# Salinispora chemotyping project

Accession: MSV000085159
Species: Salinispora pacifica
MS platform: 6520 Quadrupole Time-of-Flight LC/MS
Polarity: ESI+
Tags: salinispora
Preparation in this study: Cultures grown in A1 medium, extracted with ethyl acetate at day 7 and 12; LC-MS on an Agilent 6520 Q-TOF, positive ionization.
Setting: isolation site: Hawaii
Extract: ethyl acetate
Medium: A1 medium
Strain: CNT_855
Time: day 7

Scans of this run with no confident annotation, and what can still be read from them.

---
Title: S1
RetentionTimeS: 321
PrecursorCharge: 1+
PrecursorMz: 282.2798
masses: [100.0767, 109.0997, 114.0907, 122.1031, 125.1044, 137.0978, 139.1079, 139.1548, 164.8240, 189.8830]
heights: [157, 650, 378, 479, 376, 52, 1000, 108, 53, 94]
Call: Ion formula probably C18H36NO+. Much of the strong signal is not assigned to this ion.

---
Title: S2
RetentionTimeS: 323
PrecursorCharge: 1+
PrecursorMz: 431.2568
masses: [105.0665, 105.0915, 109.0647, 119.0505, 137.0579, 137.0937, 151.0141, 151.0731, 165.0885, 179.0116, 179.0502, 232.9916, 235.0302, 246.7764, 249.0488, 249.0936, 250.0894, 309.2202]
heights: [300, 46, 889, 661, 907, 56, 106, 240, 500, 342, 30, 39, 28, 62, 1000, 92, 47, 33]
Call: Ion formula probably C22H40O6P+. This scan alone may not settle the call.

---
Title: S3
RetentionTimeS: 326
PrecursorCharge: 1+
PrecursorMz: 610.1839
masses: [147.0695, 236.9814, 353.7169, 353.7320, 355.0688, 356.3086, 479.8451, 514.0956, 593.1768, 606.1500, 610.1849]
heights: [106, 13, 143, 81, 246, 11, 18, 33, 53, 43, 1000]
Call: Reads as siloxane background ion. This scan alone may not settle the call.

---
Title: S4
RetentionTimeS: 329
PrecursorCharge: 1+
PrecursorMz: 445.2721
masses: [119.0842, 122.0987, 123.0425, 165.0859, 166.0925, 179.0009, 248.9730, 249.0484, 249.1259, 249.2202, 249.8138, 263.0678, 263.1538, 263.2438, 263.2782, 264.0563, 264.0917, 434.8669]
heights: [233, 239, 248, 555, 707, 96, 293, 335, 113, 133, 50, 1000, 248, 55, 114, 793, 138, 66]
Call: [M+H]+ of C23H41O6P; a weak lead is Salinipostin E, CCCCCCCCCCCCCOP1(=O)OCC2COC(=O)C2=C(CC(C)C)O1 or something close to it. Much of the strong signal is not assigned to this ion.

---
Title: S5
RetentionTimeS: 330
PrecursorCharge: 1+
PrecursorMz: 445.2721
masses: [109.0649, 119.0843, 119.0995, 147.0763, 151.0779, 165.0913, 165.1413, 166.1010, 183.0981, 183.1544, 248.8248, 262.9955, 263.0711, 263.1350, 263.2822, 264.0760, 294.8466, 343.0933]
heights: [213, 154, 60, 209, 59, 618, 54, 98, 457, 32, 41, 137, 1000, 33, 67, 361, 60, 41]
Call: Ion formula probably C23H42O6P+.

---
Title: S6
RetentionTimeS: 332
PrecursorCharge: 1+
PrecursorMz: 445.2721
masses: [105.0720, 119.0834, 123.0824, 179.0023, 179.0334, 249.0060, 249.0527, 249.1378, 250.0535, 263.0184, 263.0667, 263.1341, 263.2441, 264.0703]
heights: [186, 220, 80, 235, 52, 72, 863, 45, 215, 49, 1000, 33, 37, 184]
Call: Ion formula probably C23H42O6P+.
Annotated peaks: 249.0527 C9H14O6P+; 263.0667 C10H16O6P+
Structure candidates for C23H41O6P [M+H]+, most likely first: Salinipostin E, CCCCCCCCCCCCCOP1(=O)OCC2COC(=O)C2=C(CC(C)C)O1, p=0.24; Salinipostin C, CCCCCCCCCCCCCOP1(=O)OCC2COC(=O)C2=C(CCCC)O1, p=0.09; Salinipostin G, CCCCCCCCCCCCCCOP1(=O)OCC2COC(=O)C2=C(CCC)O1, p=0.08; not listed, p=0.59

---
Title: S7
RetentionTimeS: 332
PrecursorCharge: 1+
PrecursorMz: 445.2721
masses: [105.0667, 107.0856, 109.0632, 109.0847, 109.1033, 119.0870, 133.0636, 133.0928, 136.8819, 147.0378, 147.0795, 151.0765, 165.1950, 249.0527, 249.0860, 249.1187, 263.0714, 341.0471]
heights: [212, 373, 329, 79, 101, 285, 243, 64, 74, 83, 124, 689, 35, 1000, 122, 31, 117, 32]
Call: Ion formula probably C23H42O6P+. This scan alone may not settle the call.

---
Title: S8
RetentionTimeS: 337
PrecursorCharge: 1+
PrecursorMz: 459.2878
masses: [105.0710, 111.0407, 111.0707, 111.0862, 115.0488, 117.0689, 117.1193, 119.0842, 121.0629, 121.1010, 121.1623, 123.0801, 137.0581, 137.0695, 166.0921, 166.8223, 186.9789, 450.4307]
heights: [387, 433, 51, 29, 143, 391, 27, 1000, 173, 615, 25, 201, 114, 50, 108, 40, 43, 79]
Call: Ion C24H44O6P+, likely [M+H]+ of C24H43O6P; structure open. This scan alone may not settle the call.
Annotated peaks: 117.0689 C9H9+; 119.0842 C9H11+; 121.1010 C9H13+; 123.0801 C8H11O+; 186.9789 C6H4O5P+
Structure candidates for C24H43O6P [M+H]+, most likely first: Salinipostin D, CCCCCCCCCCCCCCOP1(=O)OCC2COC(=O)C2=C(CC(C)C)O1, p=0.22; Salinipostin B, CCCCCCCCCCCCCCOP1(=O)OCC2COC(=O)C2=C(CCCC)O1, p=0.16; not listed, p=0.62

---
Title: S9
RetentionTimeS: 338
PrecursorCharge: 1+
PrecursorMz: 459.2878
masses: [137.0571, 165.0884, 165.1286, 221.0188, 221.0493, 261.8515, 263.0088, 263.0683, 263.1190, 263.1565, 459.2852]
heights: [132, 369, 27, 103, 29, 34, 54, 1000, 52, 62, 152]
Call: Ion formula probably C24H44O6P+.
Annotated peaks: 263.0683 C10H16O6P+; 459.2852 C24H44O6P+ (precursor)
Structure candidates for C24H43O6P [M+H]+, most likely first: Salinipostin D, CCCCCCCCCCCCCCOP1(=O)OCC2COC(=O)C2=C(CC(C)C)O1, p=0.34; Salinipostin B, CCCCCCCCCCCCCCOP1(=O)OCC2COC(=O)C2=C(CCCC)O1, p=0.17; not listed, p=0.49

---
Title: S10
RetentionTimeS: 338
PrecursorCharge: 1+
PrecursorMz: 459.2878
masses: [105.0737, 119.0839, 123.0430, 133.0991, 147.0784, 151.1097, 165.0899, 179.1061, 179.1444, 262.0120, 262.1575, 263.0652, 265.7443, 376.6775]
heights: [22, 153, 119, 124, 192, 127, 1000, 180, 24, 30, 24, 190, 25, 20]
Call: Ion C24H44O6P+, likely [M+H]+ of C24H43O6P; structure open. This scan alone may not settle the call.
Annotated peaks: 123.0430 C7H7O2+; 165.0899 C10H13O2+; 179.1061 C11H15O2+
Structure candidates for C24H43O6P [M+H]+, most likely first: Salinipostin D, CCCCCCCCCCCCCCOP1(=O)OCC2COC(=O)C2=C(CC(C)C)O1, p=0.22; Salinipostin B, CCCCCCCCCCCCCCOP1(=O)OCC2COC(=O)C2=C(CCCC)O1, p=0.16; not listed, p=0.62

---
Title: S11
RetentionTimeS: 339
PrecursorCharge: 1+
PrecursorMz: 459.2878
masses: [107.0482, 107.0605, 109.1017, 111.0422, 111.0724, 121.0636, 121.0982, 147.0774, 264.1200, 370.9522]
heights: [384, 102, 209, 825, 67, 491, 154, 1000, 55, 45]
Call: Ion formula probably C24H44O6P+. This scan alone may not settle the call.

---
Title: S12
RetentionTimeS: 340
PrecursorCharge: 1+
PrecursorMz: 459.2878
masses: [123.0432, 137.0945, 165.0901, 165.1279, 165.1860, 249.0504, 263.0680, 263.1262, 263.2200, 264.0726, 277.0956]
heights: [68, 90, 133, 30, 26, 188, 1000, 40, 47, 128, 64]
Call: Ion formula probably C24H44O6P+.
Annotated peaks: 123.0432 C7H7O2+; 165.0901 C10H13O2+; 249.0504 C9H14O6P+; 263.0680 C10H16O6P+
Structure candidates for C24H43O6P [M+H]+, most likely first: Salinipostin B, CCCCCCCCCCCCCCOP1(=O)OCC2COC(=O)C2=C(CCCC)O1, p=0.11; Salinipostin D, CCCCCCCCCCCCCCOP1(=O)OCC2COC(=O)C2=C(CC(C)C)O1, p=0.09; not listed, p=0.80

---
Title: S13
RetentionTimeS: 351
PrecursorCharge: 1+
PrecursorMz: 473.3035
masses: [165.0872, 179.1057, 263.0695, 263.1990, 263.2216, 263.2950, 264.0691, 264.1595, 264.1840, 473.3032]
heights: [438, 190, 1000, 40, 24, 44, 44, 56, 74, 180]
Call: Ion formula probably C25H46O6P+. This scan alone may not settle the call.

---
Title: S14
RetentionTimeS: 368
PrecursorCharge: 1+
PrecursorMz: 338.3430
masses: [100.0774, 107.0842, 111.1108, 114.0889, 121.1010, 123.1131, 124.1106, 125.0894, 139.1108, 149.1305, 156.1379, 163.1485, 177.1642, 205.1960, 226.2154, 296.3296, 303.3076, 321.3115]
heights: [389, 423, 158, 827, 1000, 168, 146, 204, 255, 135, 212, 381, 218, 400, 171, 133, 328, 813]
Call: Ion C22H44NO+, likely [M+H]+ of C22H43NO; structure open.

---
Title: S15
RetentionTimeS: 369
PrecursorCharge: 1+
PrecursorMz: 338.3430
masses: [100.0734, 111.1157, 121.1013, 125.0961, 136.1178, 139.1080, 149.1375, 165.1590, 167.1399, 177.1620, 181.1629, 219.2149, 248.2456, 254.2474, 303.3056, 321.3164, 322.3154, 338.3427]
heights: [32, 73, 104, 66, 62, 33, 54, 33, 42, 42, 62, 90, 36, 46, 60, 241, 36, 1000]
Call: Likely the lipid FA 22:1 amide (C22H43NO, [M+H]+).
Annotated peaks: 111.1157 C8H15+; 121.1013 C9H13+; 125.0961 C8H13O+; 254.2474 C16H32NO+; 303.3056 C22H39+; 321.3164 C22H41O+; 338.3427 C22H44NO+ (precursor)

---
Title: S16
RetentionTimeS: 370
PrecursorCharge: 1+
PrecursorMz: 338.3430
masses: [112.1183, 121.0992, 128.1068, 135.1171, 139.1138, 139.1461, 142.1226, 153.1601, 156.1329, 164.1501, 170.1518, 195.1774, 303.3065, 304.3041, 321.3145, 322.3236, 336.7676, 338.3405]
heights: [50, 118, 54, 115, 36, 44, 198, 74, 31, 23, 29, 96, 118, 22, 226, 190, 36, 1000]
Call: Likely the lipid FA 22:1 amide (C22H43NO, [M+H]+).
Annotated peaks: 128.1068 C7H14NO+; 135.1171 C10H15+; 142.1226 C8H16NO+; 321.3145 C22H41O+; 338.3405 C22H44NO+ (precursor)

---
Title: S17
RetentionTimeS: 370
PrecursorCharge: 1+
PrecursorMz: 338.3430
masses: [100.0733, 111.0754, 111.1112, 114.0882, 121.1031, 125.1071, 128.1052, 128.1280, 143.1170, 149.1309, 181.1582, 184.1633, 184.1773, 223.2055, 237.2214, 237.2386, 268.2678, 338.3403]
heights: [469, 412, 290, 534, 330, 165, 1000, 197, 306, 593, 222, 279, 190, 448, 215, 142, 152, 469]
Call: Ion formula probably C22H44NO+. Much of the strong signal is not assigned to this ion.
